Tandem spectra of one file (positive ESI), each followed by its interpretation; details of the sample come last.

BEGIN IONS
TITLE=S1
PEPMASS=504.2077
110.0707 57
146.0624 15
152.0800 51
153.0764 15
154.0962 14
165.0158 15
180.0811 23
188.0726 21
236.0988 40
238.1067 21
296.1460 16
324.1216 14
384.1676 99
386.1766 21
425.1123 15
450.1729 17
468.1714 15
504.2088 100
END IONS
By mass alone: 110.0707 C5H8N3+. Formula: undetermined. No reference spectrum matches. tR 1.8 min.

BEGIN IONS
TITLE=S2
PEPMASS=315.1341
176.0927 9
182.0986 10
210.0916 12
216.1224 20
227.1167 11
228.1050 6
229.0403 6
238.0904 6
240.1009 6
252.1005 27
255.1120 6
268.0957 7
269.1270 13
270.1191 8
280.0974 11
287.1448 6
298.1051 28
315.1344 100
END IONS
Precursor loses H2O + NH3 to 280.0974, CH2O2 to 269.1270, C2H4O2 to 255.1120, C2H5NO2 to 240.1009. Best ion formula, uncertain: C17H19N2O4+. tR 1.8 min.

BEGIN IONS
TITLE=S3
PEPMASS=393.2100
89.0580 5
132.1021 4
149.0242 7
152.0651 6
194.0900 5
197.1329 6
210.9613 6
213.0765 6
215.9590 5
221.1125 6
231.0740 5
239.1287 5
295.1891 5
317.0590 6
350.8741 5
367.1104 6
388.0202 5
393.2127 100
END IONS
By mass alone: 132.1021 C6H14NO2+. Formula: undetermined. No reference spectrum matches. tR 2.1 min.

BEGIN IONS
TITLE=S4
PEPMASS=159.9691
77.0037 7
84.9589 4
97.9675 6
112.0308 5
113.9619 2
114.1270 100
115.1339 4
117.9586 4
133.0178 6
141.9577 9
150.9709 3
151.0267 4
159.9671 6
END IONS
Best ion formula, uncertain: C4H2NO4S+. This scan alone may not settle the call. Much of the strong signal is not assigned to this ion. tR 2.0 min.

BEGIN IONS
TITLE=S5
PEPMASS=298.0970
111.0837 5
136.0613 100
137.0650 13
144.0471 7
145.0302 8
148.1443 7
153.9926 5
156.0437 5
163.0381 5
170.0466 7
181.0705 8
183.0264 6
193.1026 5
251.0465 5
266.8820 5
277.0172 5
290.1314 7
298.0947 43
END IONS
C11H16N5O3S+; most likely C11H15N5O3S as [M+H]+. No structure assigned. tR 1.7 min.
Ranked candidates for C11H15N5O3S [M+H]+: 5'-methylthioadenosine, CSCC1OC(n2cnc3c(N)ncnc32)C(O)C1O (0.26); CSC1C(O)C(CO)OC1n1cnc2c(N)ncnc21 (0.05); not listed (0.69)

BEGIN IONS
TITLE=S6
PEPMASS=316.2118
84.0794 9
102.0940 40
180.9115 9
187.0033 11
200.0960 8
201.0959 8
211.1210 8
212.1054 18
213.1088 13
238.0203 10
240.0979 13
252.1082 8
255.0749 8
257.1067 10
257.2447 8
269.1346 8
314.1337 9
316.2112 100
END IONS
Best ion formula, uncertain: C16H30NO5+. This scan alone may not settle the call. tR 1.8 min.

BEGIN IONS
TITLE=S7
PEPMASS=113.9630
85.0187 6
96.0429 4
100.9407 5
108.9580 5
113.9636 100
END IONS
Likely inorganic or metal-containing ion. This scan alone may not settle the call. tR 2.2 min.

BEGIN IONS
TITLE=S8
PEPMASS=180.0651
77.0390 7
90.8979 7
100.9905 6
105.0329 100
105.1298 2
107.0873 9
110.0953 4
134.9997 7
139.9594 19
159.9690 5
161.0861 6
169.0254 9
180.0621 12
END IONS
Precursor loses C2H5NO2 to 105.0329. Best ion formula, uncertain: C9H10NO3+. Likely class: Benzene and substituted derivatives. tR 1.9 min.

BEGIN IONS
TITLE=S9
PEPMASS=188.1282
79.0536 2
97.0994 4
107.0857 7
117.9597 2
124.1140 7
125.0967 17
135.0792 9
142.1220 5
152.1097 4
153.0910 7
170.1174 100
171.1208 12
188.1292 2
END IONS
Precursor loses H2O to 170.1174. C9H18NO3+; most likely C9H17NO3 as [M+H]+. No structure assigned. Likely class: Fatty Acyls. This scan alone may not settle the call. tR 2.2 min.
Ranked candidates for C9H17NO3 [M+H]+: 9-amino-9-oxononanoic acid, NC(=O)CCCCCCCC(=O)O (0.28); 3-(2-amino-2-oxoethyl)-5-methylhexanoic acid, CC(C)CC(CC(N)=O)CC(=O)O (0.05); not listed (0.67)

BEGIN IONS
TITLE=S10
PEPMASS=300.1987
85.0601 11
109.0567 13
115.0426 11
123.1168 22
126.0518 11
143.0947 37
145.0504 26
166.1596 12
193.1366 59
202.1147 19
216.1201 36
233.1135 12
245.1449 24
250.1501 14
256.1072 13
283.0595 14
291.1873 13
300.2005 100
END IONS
By mass alone: 123.1168 C9H15+. Formula: undetermined. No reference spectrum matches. tR 2.1 min.

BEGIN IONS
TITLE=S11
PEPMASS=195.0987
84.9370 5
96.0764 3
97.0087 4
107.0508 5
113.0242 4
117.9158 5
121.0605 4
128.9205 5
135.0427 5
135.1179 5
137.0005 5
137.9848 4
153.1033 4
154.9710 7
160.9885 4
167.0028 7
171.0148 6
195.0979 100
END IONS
Best ion formula, uncertain: C9H16NaO3+. This scan alone may not settle the call. tR 1.8 min.

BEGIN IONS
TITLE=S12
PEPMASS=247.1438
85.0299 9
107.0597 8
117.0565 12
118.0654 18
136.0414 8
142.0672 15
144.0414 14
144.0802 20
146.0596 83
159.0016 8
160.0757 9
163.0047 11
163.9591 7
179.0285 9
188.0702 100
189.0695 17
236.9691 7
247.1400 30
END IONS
Precursor loses C3H9N to 188.0702. Ion formula C14H19N2O2+; adduct and structure open. This scan alone may not settle the call. tR 1.7 min.

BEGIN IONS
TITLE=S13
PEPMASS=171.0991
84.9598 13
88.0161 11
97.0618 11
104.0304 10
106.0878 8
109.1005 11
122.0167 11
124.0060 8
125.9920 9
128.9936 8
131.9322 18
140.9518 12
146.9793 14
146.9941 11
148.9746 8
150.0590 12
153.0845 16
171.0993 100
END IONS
Ion formula C7H16NaO3+; adduct and structure open. This ion alone may not settle the call. tR 1.9 min.

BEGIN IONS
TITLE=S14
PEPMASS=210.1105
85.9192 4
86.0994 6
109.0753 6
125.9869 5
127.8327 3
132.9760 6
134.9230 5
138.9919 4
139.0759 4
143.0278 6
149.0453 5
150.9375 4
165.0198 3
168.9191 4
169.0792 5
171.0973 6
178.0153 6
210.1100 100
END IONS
Best ion formula, uncertain: C9H17NNaO3+. This scan alone may not settle the call. tR 2.2 min.

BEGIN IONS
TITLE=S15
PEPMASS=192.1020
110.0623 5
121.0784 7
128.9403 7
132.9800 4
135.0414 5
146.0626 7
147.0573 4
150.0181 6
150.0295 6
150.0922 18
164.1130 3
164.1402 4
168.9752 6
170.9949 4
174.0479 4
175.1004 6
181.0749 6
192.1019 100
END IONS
Precursor loses C2H2O to 150.0922. Ion formula C11H14NO2+; adduct and structure open. This scan alone may not settle the call. tR 2.2 min.

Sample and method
Species: Homo sapiens
Mass spectrometer: maXis 4G
Preparation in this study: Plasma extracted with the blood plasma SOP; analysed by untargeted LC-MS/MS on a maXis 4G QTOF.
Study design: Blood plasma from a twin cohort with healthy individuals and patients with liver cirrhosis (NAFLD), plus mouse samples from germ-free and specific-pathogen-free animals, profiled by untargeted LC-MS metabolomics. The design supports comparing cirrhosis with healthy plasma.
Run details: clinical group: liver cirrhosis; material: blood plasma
Title: Nobel twin study blood plasma
Tags: blood, serum, twins, NAFLD, Cirrhosis
Accession: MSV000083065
